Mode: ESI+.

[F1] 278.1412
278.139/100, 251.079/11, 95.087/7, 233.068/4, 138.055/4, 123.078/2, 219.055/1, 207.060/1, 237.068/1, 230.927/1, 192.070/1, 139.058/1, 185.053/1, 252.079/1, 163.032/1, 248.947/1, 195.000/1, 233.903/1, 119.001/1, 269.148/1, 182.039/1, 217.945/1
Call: By mass alone: 95.087 C7H11+. No confident formula. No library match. It comes off at 0.8 min.

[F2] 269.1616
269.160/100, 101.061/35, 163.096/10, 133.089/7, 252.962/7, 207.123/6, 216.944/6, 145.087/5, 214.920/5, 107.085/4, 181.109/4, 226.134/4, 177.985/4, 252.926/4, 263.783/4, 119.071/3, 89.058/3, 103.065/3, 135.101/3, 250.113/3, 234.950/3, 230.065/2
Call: By mass alone: 135.101 C6H15O3+, 89.058 C4H9O2+. Ranked ion formulas (unconfirmed): C12H21N4O3+ 0.09. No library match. It comes off at 0.8 min.

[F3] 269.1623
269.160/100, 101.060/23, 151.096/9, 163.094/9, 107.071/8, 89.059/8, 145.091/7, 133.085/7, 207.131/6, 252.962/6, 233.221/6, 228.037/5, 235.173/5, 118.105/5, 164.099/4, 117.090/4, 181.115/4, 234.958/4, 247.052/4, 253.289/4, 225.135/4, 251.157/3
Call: Neutral losses: H2S to 235.173. By mass alone: 89.059 C4H9O2+. Commonly read as 89.059 (polyethylene glycol unit), though other structures fit. No confident formula. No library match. It comes off at 0.8 min.

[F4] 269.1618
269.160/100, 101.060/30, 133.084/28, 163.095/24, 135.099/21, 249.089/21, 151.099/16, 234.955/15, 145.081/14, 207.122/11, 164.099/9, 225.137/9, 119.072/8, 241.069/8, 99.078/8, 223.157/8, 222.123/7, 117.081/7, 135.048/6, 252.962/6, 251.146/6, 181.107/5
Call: Neutral losses: CH2O2 to 223.157. Ranked ion formulas (unconfirmed): C12H21N4O3+ 0.13. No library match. It comes off at 0.8 min.

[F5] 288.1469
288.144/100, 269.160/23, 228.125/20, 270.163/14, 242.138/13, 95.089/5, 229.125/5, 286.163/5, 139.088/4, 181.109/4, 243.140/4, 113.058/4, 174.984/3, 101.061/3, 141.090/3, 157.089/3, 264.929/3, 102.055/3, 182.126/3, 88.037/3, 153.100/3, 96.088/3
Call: Neutral losses: C2H4O2 to 228.125. By mass alone: 102.055 C4H8NO2+. No confident formula. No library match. It comes off at 0.8 min.

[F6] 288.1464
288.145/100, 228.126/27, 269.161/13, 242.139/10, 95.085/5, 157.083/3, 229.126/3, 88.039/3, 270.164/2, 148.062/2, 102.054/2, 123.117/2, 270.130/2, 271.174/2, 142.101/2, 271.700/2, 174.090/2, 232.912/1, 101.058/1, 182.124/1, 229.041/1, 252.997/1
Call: Neutral losses: CH2O2 to 242.139, C2H4O2 to 228.126. By mass alone: 123.117 C9H15+, 102.054 C4H8NO2+, 88.039 C3H6NO2+. No confident formula. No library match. It comes off at 0.9 min.

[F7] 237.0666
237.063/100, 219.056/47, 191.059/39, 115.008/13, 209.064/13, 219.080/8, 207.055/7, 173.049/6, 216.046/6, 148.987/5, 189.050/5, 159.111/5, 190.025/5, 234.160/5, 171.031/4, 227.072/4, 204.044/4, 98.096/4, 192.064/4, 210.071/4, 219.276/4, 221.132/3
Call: Ion C14H9N2O2+, likely [M+H]+ of C14H8N2O2; structure open. A better scan would help confirm this. It comes off at 0.9 min.
Assigned peaks: 207.055 C13H7N2O+ (CH2O lost); 191.059 C13H7N2+ (CH2O2 lost)
Chance of each structure for C14H8N2O2 [M+H]+: O=c1[nH]c2cc3c4c(cccc4c2[nH]c1=O)C=C3, p=22%; O=c1ccc2nc(O)cc3c4ccccc4n1c23, p=9%; O=c1cccc(C#CC#Cc2cccc(=O)[nH]2)[nH]1, p=7%; none of these, p=62%

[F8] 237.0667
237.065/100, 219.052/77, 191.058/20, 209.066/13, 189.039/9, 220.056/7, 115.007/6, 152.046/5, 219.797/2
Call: Reads as metal adduct ion. It comes off at 0.9 min.

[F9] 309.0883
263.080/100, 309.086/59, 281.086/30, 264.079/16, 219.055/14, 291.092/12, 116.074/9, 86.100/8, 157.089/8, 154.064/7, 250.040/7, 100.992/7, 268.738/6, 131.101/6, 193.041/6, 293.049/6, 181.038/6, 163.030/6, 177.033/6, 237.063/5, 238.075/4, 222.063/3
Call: Ion C17H13N2O4+, likely [M+H]+ of C17H12N2O4; structure open. A better scan would help confirm this. It comes off at 0.9 min.
Assigned peaks: 309.086 precursor; 263.080 C16H11N2O2+ (CH2O2 lost); 154.064 C11H8N+
Chance of each structure for C17H12N2O4 [M+H]+: Flazin, O=C(O)c1cc2c([nH]c3ccccc32)c(-c2ccc(CO)o2)n1, p=35%; none of these, p=65%

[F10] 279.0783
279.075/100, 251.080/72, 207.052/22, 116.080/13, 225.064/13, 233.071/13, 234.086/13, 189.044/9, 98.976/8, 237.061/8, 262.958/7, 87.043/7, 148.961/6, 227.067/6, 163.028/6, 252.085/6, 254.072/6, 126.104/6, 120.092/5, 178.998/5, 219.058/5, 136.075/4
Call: Best ion formula, uncertain: C16H11N2O3+. A better scan would help confirm this. It comes off at 0.9 min.
Assigned peaks: 279.075 precursor; 251.080 C15H11N2O2+ (CO lost); 233.071 C15H9N2O+ (CH2O2 lost); 225.064 C13H9N2O2+ (C3H2O lost)

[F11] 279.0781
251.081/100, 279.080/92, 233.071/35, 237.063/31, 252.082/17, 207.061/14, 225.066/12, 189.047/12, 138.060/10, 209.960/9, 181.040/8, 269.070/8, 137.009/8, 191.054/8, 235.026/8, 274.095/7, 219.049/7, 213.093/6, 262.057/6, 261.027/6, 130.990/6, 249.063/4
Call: Best ion formula, uncertain: C16H11N2O3+. A better scan would help confirm this. It comes off at 0.9 min.
Assigned peaks: 279.080 precursor; 251.081 C15H11N2O2+ (CO lost); 233.071 C15H9N2O+ (CH2O2 lost); 225.066 C13H9N2O2+ (C3H2O lost)

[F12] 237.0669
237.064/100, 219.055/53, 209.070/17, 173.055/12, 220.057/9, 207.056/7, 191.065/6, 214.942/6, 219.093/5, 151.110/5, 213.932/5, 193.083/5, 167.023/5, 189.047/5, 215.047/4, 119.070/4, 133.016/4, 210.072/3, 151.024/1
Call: Ion C14H9N2O2+, likely [M+H]+ of C14H8N2O2; structure open. A better scan would help confirm this. It comes off at 0.9 min.
Assigned peaks: 237.064 precursor; 209.070 C13H9N2O+ (CO lost); 207.056 C13H7N2O+ (CH2O lost)
Chance of each structure for C14H8N2O2 [M+H]+: O=c1[nH]c2cc3c4c(cccc4c2[nH]c1=O)C=C3, p=22%; O=c1ccc2nc(O)cc3c4ccccc4n1c23, p=9%; O=c1cccc(C#CC#Cc2cccc(=O)[nH]2)[nH]1, p=7%; none of these, p=62%

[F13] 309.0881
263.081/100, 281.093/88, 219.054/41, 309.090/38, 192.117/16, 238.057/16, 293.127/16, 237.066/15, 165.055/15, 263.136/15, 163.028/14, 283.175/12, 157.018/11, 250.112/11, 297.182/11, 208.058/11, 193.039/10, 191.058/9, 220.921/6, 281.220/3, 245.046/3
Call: Ion C17H13N2O4+, likely [M+H]+ of C17H12N2O4; structure open. It comes off at 0.9 min.
Assigned peaks: 309.090 precursor; 281.093 C16H13N2O3+ (CO lost); 263.081 C16H11N2O2+ (CH2O2 lost); 237.066 C14H9N2O2+ (C3H4O2 lost); 165.055 C9H9O3+
Chance of each structure for C17H12N2O4 [M+H]+: Flazin, O=C(O)c1cc2c([nH]c3ccccc32)c(-c2ccc(CO)o2)n1, p=32%; none of these, p=68%

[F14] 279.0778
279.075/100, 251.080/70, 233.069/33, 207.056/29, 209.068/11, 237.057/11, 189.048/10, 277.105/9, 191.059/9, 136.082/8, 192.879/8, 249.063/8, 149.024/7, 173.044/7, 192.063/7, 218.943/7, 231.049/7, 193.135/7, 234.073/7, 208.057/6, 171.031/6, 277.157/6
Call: Best ion formula, uncertain: C16H11N2O3+. A better scan would help confirm this. It comes off at 0.9 min.
Assigned peaks: 279.075 precursor; 251.080 C15H11N2O2+ (CO lost); 237.057 C15H9O3+ (CH2N2 lost); 233.069 C15H9N2O+ (CH2O2 lost); 207.056 C13H7N2O+ (C3H4O2 lost); 191.059 C13H7N2+ (C3H4O3 lost); 149.024 C8H5O3+

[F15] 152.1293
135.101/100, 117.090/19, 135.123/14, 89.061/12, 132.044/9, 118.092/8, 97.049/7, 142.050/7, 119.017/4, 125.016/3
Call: Ion C6H18NO3+, likely [M+NH4]+ of C6H14O3; structure open. A better scan would help confirm this. It comes off at 0.9 min.
Assigned peaks: 135.101 C6H15O3+ (NH3 lost); 117.090 C6H13O2+ (H2O + NH3 lost); 89.061 C4H9O2+ (C2H9NO lost)
Chance of each structure for C6H14O3 [M+NH4]+: 2-(2-Ethoxyethoxy)ethanol, CCOCCOCCO, p=25%; 1,1'-oxydi-2-propanol, CC(O)COCC(C)O, p=5%; 3-(3-hydroxypropoxy)propan-1-ol, OCCCOCCCO, p=4%; none of these, p=66%

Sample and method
Species: Homo sapiens
Instrument: maXis
Method: C18 reverse phase, ESI positive, maXis
Clinical group: healthy
Extract: ethanol-water 1:1
Material: facial skin swab
Dataset: Shiseido skin samples
MassIVE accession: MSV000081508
